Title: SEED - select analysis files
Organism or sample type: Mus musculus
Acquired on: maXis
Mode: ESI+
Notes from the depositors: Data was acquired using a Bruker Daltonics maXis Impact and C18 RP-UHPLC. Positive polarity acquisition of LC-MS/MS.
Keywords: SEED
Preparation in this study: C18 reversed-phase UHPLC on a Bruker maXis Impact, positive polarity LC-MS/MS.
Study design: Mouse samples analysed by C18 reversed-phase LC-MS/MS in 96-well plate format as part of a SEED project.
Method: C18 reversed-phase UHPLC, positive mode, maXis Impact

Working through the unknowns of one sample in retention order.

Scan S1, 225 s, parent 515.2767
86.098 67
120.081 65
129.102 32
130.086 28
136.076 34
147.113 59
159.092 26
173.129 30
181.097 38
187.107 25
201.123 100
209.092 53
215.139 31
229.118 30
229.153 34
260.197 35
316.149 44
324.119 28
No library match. No confident formula. Fragments with one fitting formula: 173.129 C8H17N2O2+, 159.092 C10H11N2+, 147.113 C6H15N2O2+, 130.086 C6H12NO2+. Commonly read as 159.092 (tryptophan immonium), though other structures fit.

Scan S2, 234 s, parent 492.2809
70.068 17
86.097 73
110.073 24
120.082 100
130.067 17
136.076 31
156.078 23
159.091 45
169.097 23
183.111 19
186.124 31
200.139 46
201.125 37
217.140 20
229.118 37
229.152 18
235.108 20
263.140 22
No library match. No confident formula. Fragments with one fitting formula: 169.097 C8H13N2O2+.

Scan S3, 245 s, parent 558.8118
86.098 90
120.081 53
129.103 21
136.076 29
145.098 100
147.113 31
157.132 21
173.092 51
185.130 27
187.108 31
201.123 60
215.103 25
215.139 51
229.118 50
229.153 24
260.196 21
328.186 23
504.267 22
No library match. No confident formula. Fragments with one fitting formula: 173.092 C7H13N2O3+, 147.113 C6H15N2O2+, 145.098 C6H13N2O2+.

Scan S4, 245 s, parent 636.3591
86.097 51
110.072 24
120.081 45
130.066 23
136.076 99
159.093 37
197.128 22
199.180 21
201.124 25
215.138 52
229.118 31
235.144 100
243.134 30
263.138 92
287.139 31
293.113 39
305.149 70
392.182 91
Ion C31H50N5O9+, likely [M+H]+ of C31H49N5O9; structure open. (p = 0.76).
Candidates for C31H49N5O9 [M+H]+, with the chance of each: CCC(C)C(NC(=O)C(Cc1ccc(O)cc1)NC(=O)C(N)CC(=O)O)C(=O)NC(C(=O)NC(CC(C)C)C(=O)O)C(C)CC (6%) | CCC(C)C(NC(=O)C(CC(C)C)NC(=O)C(CCC(=O)O)NC(=O)C(NC(=O)C(N)Cc1ccc(O)cc1)C(C)C)C(=O)O (in silico) (6%) | CC(C)CC(N)C(=O)NC(CCC(=O)O)C(=O)NC(C(=O)NC(Cc1ccc(O)cc1)C(=O)NC(CC(C)C)C(=O)O)C(C)C (in silico) (3%) | something else (85%)
Assigned peaks: m/z 392.182 C19H26N3O6+ | m/z 305.149 C16H21N2O4+ | m/z 293.113 C14H17N2O5+ | m/z 287.139 C16H19N2O3+ | m/z 263.138 C12H17N5O2+• | m/z 243.134 C11H19N2O4+ | m/z 235.144 C13H19N2O2+ | m/z 229.118 C10H17N2O4+ | m/z 201.124 C9H17N2O3+ | m/z 197.128 C8H15N5O+• | m/z 159.093 C10H11N2+ | m/z 130.066 C9H8N+ | m/z 110.072 C5H8N3+ | m/z 86.097 C5H12N+

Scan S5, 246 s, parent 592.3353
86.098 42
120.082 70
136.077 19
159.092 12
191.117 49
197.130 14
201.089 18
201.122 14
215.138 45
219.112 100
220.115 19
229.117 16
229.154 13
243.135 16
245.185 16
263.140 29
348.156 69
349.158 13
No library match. No confident formula. Fragments with one fitting formula: 159.092 C10H11N2+.

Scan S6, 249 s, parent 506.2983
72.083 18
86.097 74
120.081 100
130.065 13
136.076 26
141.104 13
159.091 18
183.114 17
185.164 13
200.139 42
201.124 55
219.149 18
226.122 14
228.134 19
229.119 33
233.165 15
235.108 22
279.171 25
Ion C25H40N5O6+, likely [M+H]+ of C25H39N5O6; structure open. Likely class: Polypeptides. (p = 0.86).
Assigned peaks: m/z 279.171 C15H23N2O3+ | m/z 235.108 C12H15N2O3+ | m/z 233.165 C14H21N2O+ | m/z 229.119 C10H17N2O4+ | m/z 226.122 C13H14N4+• | m/z 219.149 C13H19N2O+ | m/z 201.124 C9H17N2O3+ | m/z 200.139 C9H18N3O2+ | m/z 183.114 C9H15N2O2+ | m/z 159.091 C10H11N2+ | m/z 130.065 C9H8N+ | m/z 86.097 C5H12N+

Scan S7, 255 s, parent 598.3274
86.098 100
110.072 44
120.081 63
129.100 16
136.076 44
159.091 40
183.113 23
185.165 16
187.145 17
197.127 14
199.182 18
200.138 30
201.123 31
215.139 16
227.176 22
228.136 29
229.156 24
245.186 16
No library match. No confident formula.

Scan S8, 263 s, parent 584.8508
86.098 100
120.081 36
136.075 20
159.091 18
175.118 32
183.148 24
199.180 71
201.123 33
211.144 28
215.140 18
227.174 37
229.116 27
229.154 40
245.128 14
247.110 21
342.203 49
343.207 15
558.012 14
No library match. No confident formula.

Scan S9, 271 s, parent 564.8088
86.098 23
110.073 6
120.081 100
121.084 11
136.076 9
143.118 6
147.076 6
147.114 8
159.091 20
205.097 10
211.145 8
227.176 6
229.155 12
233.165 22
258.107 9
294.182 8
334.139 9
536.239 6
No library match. No confident formula. Fragments with one fitting formula: 147.114 C6H15N2O2+, 143.118 C7H15N2O+.

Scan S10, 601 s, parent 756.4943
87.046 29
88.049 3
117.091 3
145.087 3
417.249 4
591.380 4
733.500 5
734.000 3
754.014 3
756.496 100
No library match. No confident formula. Fragments with one fitting formula: 145.087 C7H13O3+, 117.091 C6H13O2+.
